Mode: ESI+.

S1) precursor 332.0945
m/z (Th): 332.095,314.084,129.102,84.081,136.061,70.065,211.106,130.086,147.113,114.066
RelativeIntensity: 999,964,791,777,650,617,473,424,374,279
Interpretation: Best ion formula, uncertain: C11H19NNaO9+. (p = 0.52). Eluted at 0.3 min.
Peak formulas, by exact mass: 70.065 C4H8N+; 84.081 C5H10N+; 130.086 C6H12NO2+; 314.084 C11H17NNaO8+ (H2O lost); 332.095 precursor
Ranked candidates for C11H19NO9 [M+Na]+: N-acetylneuraminate, CC(=O)NC1C(O)CC(O)(C(=O)O)OC1C(O)C(O)CO, p=30%; Aceneuramic acid, CC(=O)NC(C(O)CC(=O)C(=O)O)C(O)C(O)C(O)CO, p=4%; none of these, p=66%

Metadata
Source: Rattus
Acquired on: Q Exactive
Preparation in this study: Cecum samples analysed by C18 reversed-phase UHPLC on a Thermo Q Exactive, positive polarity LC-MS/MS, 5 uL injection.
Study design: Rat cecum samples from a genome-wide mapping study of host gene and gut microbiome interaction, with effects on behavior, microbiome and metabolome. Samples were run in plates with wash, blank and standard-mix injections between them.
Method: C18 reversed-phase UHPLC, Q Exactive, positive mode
Material: cecum
Title: SEED - Rat Cecum
Repository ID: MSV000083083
